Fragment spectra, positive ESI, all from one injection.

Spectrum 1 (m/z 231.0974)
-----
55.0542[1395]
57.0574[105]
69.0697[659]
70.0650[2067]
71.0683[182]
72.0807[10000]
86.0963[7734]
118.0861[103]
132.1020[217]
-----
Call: Tentative composition C9H15N2O5+. Confidence 0.85. The spectrum may be mixed. Retention time: 6.2 min. Energy setting: 50.
Fragment ions: 86.0963: C5H12N+; 72.0807: C4H10N+; 70.0650: C4H8N+; 69.0697: C5H9+; 55.0542: C4H7+

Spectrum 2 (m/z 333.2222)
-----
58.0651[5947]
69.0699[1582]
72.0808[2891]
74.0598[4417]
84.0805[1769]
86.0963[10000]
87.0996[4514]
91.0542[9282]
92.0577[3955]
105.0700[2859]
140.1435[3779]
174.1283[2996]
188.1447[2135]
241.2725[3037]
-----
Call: Tentative composition C15H30N3O5+. The selected precursor is its M+1 isotope peak. Confidence 0.60. Retention time: 5.7 min. Energy setting: 50.

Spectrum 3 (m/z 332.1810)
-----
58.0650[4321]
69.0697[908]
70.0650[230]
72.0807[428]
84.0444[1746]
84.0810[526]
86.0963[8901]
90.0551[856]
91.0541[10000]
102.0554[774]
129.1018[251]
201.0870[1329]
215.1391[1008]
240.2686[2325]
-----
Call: By mass alone: 91.0541 C7H7+, 90.0551 C3H8NO2+, 86.0963 C5H12N+, 84.0810 C5H10N+, 84.0444 C4H6NO+, 69.0697 C5H9+, 58.0650 C3H8N+. Often a marker: 91.0541 (benzyl or tropylium), 86.0963 (leucine or isoleucine immonium), 84.0444 (glutamate or glutamine fragment); isomers are possible. No formula scored well. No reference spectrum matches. The spectrum may be mixed. Retention time: 9.2 min. Energy setting: 50.

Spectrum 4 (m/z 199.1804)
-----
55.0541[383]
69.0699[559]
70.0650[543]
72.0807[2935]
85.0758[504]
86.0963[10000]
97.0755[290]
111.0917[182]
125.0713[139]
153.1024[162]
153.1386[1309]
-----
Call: By mass alone: 153.1386 C9H17N2+, 86.0963 C5H12N+, 85.0758 C4H9N2+, 72.0807 C4H10N+, 70.0650 C4H8N+, 69.0699 C5H9+. Often a marker: 86.0963 (leucine or isoleucine immonium); isomers are possible. No formula scored well. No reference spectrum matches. The spectrum may be mixed. Retention time: 2.5 min. Energy setting: 50.

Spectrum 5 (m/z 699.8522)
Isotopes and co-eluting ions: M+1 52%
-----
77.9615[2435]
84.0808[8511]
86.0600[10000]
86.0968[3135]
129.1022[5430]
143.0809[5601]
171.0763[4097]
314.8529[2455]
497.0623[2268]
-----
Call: By mass alone: 171.0763 C7H11N2O3+, 129.1022 C6H13N2O+, 86.0968 C5H12N+, 86.0600 C4H8NO+, 84.0808 C5H10N+. Often a marker: 86.0968 (leucine or isoleucine immonium), 84.0808 (lysine or pipecolate immonium); isomers are possible. No formula scored well. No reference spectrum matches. Retention time: 14.4 min. Energy setting: 50.

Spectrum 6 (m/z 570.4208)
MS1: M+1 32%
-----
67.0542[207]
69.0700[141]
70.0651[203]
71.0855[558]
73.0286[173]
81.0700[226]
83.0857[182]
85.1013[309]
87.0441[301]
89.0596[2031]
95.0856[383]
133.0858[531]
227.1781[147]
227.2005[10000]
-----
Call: [M+NH4]+ of C28H56O10; probably CCCCCCCCCCCC(=O)OCCOCCOCCOCCOCCOCCOCCOCCO or a near isomer. Likely class: Fatty Acyls. Confidence 0.74. Retention time: 0.8 min. Energy setting: 50.
Fragment ions: 227.2005: C14H27O2+; 133.0858: C6H13O3+; 89.0596: C4H9O2+; 71.0855: C5H11+
Possible structures for C28H56O10 [M+NH4]+ (probability): CCCCCCCCCCCC(=O)OCCOCCOCCOCCOCCOCCOCCOCCO 0.74; none of these 0.26

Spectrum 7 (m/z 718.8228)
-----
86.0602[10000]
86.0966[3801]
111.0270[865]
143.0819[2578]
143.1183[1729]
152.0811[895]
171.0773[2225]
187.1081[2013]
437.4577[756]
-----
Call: By mass alone: 86.0966 C5H12N+, 86.0602 C4H8NO+. Often a marker: 86.0966 (leucine or isoleucine immonium); isomers are possible. No formula scored well. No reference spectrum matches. The spectrum may be mixed. Retention time: 14.1 min. Energy setting: 50.

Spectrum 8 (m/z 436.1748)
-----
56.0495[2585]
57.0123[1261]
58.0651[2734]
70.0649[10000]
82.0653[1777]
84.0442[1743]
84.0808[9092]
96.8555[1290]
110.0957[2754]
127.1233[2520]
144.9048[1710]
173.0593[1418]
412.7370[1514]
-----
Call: Tentative formulas, best first: C25H26NO6+, score 0.67; C17H30N3O8S+, score 0.32. Top candidate: [M+H]+ of C25H25NO6. Assuming C25H26NO6+: peaks explained: 173.0593 C11H9O2+, 110.0957 C7H12N+, 84.0808 C5H10N+, 84.0442 C4H6NO+, 82.0653 C5H8N+, 70.0649 C4H8N+, 58.0651 C3H8N+, 56.0495 C3H6N+. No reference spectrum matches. Retention time: 12.7 min. Energy setting: 50.

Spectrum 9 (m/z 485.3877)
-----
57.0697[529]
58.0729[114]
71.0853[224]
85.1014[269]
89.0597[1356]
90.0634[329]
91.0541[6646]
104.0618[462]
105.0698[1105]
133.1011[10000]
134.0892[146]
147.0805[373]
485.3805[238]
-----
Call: By mass alone: 133.1011 C10H13+, 105.0698 C8H9+, 91.0541 C7H7+, 89.0597 C4H9O2+, 57.0697 C4H9+. Often a marker: 91.0541 (benzyl or tropylium); isomers are possible. No formula scored well. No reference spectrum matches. The spectrum may be mixed. Retention time: 0.8 min. Energy setting: 50.

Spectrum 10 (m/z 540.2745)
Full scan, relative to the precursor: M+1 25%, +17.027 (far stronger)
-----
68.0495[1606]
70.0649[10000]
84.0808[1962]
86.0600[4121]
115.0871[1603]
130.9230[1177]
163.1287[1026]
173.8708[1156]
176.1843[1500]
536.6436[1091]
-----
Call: By mass alone: 86.0600 C4H8NO+, 84.0808 C5H10N+, 70.0649 C4H8N+, 68.0495 C4H6N+. Often a marker: 84.0808 (lysine or pipecolate immonium), 70.0649 (proline immonium); isomers are possible. Tentative formulas, best first: C34H38NO5+, score 0.45. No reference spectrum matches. Retention time: 13.5 min. Energy setting: 50.

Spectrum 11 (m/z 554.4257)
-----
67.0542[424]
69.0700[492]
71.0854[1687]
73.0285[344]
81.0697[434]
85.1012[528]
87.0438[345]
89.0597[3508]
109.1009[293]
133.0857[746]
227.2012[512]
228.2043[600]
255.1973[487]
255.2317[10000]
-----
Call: Tentatively CCCCCCCCCCCCCC(=O)OCCOCCOCCOCCOCCOCCOCCO or a related isomer (C28H56O9, [M+NH4]+). Likely class: Fatty Acyls. Confidence 0.67. The spectrum may be mixed. Retention time: 0.8 min. Energy setting: 50.
Fragment ions: 255.2317: C16H31O2+; 227.2012: C14H27O2+; 133.0857: C6H13O3+; 89.0597: C4H9O2+; 85.1012: C6H13+; 81.0697: C6H9+; 71.0854: C5H11+; 69.0700: C5H9+; 67.0542: C5H7+
Possible structures for C28H56O9 [M+NH4]+ (probability): CCCCCCCCCCCCCC(=O)OCCOCCOCCOCCOCCOCCOCCO 0.67; none of these 0.33

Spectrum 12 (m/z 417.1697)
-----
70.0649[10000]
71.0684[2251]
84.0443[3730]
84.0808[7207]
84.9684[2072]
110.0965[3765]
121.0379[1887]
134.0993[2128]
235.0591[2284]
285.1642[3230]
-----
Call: By mass alone: 110.0965 C7H12N+, 84.0808 C5H10N+, 84.0443 C4H6NO+, 70.0649 C4H8N+. Often a marker: 84.0808 (lysine or pipecolate immonium), 84.0443 (glutamate or glutamine fragment), 70.0649 (proline immonium); isomers are possible. No formula scored well. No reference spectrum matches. Retention time: 13.2 min. Energy setting: 50.

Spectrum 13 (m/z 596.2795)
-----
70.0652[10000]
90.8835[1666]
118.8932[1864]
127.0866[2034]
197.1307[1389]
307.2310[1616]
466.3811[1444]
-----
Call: By mass alone: 127.0866 C6H11N2O+, 70.0652 C4H8N+. Often a marker: 70.0652 (proline immonium); isomers are possible. No formula scored well. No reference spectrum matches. Retention time: 4.8 min. Energy setting: 50.

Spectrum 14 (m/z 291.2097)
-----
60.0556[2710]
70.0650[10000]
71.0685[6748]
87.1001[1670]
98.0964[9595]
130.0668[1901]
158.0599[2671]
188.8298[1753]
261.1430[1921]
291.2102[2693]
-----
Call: By mass alone: 98.0964 C6H12N+, 70.0650 C4H8N+. Often a marker: 70.0650 (proline immonium); isomers are possible. No formula scored well. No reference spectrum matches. Retention time: 10.8 min. Energy setting: 50.

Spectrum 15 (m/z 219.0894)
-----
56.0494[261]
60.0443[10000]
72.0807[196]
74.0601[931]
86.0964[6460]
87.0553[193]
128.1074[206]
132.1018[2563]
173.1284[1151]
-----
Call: Tentative composition C10H16KN2O+. This ion alone may not settle the call. Confidence 0.73. The spectrum may be mixed. Retention time: 7.3 min. Energy setting: 50.
Fragment ions: 86.0964: C5H12N+; 74.0601: C3H8NO+; 60.0443: C2H6NO+

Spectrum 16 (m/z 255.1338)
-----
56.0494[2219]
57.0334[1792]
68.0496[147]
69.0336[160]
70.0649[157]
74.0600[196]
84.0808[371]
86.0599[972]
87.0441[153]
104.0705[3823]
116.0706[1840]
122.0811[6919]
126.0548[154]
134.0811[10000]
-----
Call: C12H19N2O4+; most likely C12H18N2O4 as [M+H]+. No structure assigned. Confidence 0.72. The spectrum may be mixed. Retention time: 15.1 min. Energy setting: 50.
Fragment ions: 134.0811: C5H12NO3+; 122.0811: C4H12NO3+; 116.0706: C5H10NO2+; 104.0705: C4H10NO2+; 86.0599: C4H8NO+; 57.0334: C3H5O+; 56.0494: C3H6N+

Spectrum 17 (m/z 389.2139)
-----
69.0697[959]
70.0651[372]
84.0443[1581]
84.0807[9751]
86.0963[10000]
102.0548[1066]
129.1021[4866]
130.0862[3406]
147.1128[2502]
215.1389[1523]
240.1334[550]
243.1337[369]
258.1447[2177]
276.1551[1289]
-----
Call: Tentative formulas, best first: C15H29N6O6+, score 0.73. Top candidate: [M+H]+ of C15H28N6O6. Assuming C15H29N6O6+: main product ions: 276.1551 C11H22N3O5+, 258.1447 C11H20N3O4+, 240.1334 C11H18N3O3+, 215.1389 C10H19N2O3+, 147.1128 C6H15N2O2+, 130.0862 C6H12NO2+, 129.1021 C6H13N2O+, 102.0548 C4H8NO2+, 86.0963 C5H12N+, 84.0807 C5H10N+, 84.0443 C4H6NO+, 69.0697 C5H9+. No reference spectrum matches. The spectrum may be mixed. Retention time: 12.5 min. Energy setting: 50.

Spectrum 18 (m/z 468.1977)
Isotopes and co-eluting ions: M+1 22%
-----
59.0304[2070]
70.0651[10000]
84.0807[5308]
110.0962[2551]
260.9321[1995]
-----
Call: Tentative composition C25H31ClN5S+. Confidence 0.53. Retention time: 12.7 min. Energy setting: 50.
Fragment ions: 110.0962: C7H12N+; 84.0807: C5H10N+; 70.0651: C4H8N+
Possible structures for C25H32ClN5OS [M+H-H2O]+ (probability): Imiclopazine, CN1CCN(CCN2CCN(CCCN3c4ccccc4Sc4ccc(Cl)cc43)CC2)C1=O 0.41; none of these 0.59

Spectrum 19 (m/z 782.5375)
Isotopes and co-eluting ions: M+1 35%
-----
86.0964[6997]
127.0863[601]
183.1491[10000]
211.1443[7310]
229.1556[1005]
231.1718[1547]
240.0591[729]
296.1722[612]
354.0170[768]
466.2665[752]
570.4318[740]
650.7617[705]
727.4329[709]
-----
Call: By mass alone: 127.0863 C6H11N2O+, 86.0964 C5H12N+. Often a marker: 86.0964 (leucine or isoleucine immonium); isomers are possible. No formula scored well. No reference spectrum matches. Retention time: 1.8 min. Energy setting: 50.

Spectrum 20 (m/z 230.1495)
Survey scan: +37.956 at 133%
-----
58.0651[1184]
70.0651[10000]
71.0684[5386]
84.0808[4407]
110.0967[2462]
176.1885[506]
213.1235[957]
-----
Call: C10H20N3O3+; most likely C10H19N3O3 as [M+H]+. No structure assigned. Likely class: Carboxylic acids and derivatives. Confidence 0.89. Retention time: 10.9 min. Energy setting: 50.
Fragment ions: 213.1235: C10H17N2O3+ loss of NH3; 110.0967: C7H12N+; 84.0808: C5H10N+; 70.0651: C4H8N+; 58.0651: C3H8N+

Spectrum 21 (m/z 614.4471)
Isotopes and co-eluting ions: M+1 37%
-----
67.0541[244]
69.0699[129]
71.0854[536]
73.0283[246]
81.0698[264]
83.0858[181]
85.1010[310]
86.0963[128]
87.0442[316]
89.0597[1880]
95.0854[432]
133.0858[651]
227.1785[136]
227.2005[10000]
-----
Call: Tentatively CCCCCCCCCCCC(=O)OCCOCCOCCOCCOCCOCCOCCOCCOCCO or a related isomer (C30H60O11, [M+NH4]+). Confidence 0.66. Retention time: 0.8 min. Energy setting: 50.
Fragment ions: 227.2005: C14H27O2+; 133.0858: C6H13O3+; 95.0854: C7H11+; 89.0597: C4H9O2+; 71.0854: C5H11+
Possible structures for C30H60O11 [M+NH4]+ (probability): CCCCCCCCCCCC(=O)OCCOCCOCCOCCOCCOCCOCCOCCOCCO 0.66; none of these 0.34

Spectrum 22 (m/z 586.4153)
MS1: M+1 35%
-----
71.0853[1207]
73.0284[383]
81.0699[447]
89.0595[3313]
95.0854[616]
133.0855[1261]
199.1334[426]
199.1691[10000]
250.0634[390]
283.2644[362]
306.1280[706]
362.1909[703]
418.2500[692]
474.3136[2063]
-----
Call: [M+NH4]+ of C28H56O11; best candidate, uncertain: CCCCCCCCCC(=O)OCCOCCOCCOCCOCCOCCOCCOCCOCCO. Likely class: Fatty Acyls. Confidence 0.67. Retention time: 0.8 min. Energy setting: 50.
Fragment ions: 199.1691: C12H23O2+; 199.1334: C11H19O3+; 133.0855: C6H13O3+; 95.0854: C7H11+; 89.0595: C4H9O2+; 81.0699: C6H9+; 71.0853: C5H11+
Possible structures for C28H56O11 [M+NH4]+ (probability): CCCCCCCCCC(=O)OCCOCCOCCOCCOCCOCCOCCOCCOCCO 0.67; none of these 0.33

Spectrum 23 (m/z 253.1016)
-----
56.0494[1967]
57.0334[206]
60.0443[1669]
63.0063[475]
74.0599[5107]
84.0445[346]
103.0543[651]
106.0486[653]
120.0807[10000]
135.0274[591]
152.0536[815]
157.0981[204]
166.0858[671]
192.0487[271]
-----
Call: By mass alone: 120.0807 C8H10N+, 103.0543 C8H7+, 74.0599 C3H8NO+, 60.0443 C2H6NO+, 56.0494 C3H6N+. Often a marker: 120.0807 (phenylalanine immonium); isomers are possible. No formula scored well. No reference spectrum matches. The spectrum may be mixed. Retention time: 7.7 min. Energy setting: 50.

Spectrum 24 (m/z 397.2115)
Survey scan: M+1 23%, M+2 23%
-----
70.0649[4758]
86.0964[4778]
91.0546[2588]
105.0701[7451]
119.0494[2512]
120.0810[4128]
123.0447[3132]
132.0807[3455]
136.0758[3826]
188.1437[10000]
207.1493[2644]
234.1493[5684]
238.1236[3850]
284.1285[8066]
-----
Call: Tentative composition C23H29N2O4+. Confidence 0.64. Retention time: 1.6 min. Energy setting: 50.
Fragment ions: 284.1285: C17H18NO3+; 234.1493: C14H20NO2+; 207.1493: C12H19N2O+; 188.1437: C13H18N+; 136.0758: C8H10NO+; 132.0807: C9H10N+; 123.0447: C7H7O2+; 120.0810: C8H10N+; 119.0494: C8H7O+; 105.0701: C8H9+; 91.0546: C7H7+; 86.0964: C5H12N+; 70.0649: C4H8N+

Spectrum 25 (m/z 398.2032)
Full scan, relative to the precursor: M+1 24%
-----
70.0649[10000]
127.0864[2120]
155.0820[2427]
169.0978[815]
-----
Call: Tentative composition C17H28N5O6+. Likely class: Polypeptides. Confidence 0.89. Retention time: 7.8 min. Energy setting: 50.
Fragment ions: 169.0978: C8H13N2O2+; 155.0820: C7H11N2O2+; 127.0864: C6H11N2O+; 70.0649: C4H8N+
Possible structures for C17H27N5O6 [M+H]+ (probability): NCC(=O)N1CCCC1C(=O)N1CCCC1C(=O)NC(CCC(N)=O)C(=O)O (in silico) 0.09; COC(=O)C(CC(N)=O)NC(=O)CNC(=O)C1CCCN1C(=O)C1CCCN1 (in silico) 0.03; none of these 0.88

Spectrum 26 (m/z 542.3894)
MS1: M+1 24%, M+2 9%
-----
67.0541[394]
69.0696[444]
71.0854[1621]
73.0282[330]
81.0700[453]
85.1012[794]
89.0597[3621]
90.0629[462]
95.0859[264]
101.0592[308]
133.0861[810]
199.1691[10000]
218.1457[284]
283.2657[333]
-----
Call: [M+NH4]+ of C26H52O10; best candidate, uncertain: CCCCCCCCCC(=O)OCCOCCOCCOCCOCCOCCOCCOCCO. Confidence 0.68. Retention time: 0.8 min. Energy setting: 50.
Fragment ions: 199.1691: C12H23O2+; 133.0861: C6H13O3+; 89.0597: C4H9O2+; 85.1012: C6H13+; 81.0700: C6H9+; 71.0854: C5H11+; 69.0696: C5H9+
Possible structures for C26H52O10 [M+NH4]+ (probability): CCCCCCCCCC(=O)OCCOCCOCCOCCOCCOCCOCCOCCO 0.68; none of these 0.32

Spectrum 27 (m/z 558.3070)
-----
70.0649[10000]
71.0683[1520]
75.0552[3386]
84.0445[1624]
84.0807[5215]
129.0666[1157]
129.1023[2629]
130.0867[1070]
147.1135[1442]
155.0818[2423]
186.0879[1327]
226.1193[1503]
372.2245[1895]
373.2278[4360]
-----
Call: C23H41N8O8+; most likely C23H40N8O8 as [M+H]+. No structure assigned. The selected precursor is its M+1 isotope peak. Confidence 0.90. Retention time: 13.4 min. Energy setting: 50.

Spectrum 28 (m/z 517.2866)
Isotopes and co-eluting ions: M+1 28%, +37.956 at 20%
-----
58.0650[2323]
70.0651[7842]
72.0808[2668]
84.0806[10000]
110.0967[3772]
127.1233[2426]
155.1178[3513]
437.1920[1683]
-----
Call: By mass alone: 155.1178 C8H15N2O+, 127.1233 C7H15N2+, 110.0967 C7H12N+, 84.0806 C5H10N+, 72.0808 C4H10N+, 70.0651 C4H8N+, 58.0650 C3H8N+. Often a marker: 84.0806 (lysine or pipecolate immonium), 70.0651 (proline immonium); isomers are possible. Tentative formulas, best first: C23H41N4O9+, score 0.20. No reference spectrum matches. Retention time: 10.5 min. Energy setting: 50.

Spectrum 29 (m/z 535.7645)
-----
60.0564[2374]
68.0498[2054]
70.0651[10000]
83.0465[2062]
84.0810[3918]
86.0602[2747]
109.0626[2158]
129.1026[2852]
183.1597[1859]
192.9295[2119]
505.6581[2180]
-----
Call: By mass alone: 129.1026 C6H13N2O+, 86.0602 C4H8NO+, 84.0810 C5H10N+, 70.0651 C4H8N+, 68.0498 C4H6N+. Often a marker: 84.0810 (lysine or pipecolate immonium), 70.0651 (proline immonium); isomers are possible. No formula scored well. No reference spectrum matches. The spectrum may be mixed. Retention time: 15.6 min. Energy setting: 50.

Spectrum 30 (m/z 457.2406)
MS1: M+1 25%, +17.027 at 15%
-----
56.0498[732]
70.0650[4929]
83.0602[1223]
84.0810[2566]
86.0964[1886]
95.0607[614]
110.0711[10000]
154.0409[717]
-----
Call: C19H33N6O7+; most likely C19H32N6O7 as [M+H]+. No structure assigned. Likely class: Polypeptides. Confidence 0.90. Retention time: 12.4 min. Energy setting: 50.
Fragment ions: 110.0711: C5H8N3+; 95.0607: C5H7N2+; 86.0964: C5H12N+; 84.0810: C5H10N+; 83.0602: C4H7N2+; 70.0650: C4H8N+; 56.0498: C3H6N+
Possible structures for C19H32N6O7 [M+H]+ (probability): CCC(C)C(NC(=O)C(N)CO)C(=O)NC(Cc1cnc[nH]1)C(=O)NC(C(=O)O)C(C)O (in silico) 0.08; CC(C)CC(NC(=O)C(N)CO)C(=O)NC(Cc1cnc[nH]1)C(=O)NC(C(=O)O)C(C)O (in silico) 0.03; none of these 0.89

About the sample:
Sample origin: Escherichia coli
Mass spectrometer: Thermo Orbitrap Exploris 240
Strain: clinical isolate
Dose: 4x MIC
Time: 2 h
Material: culture supernatant
Title: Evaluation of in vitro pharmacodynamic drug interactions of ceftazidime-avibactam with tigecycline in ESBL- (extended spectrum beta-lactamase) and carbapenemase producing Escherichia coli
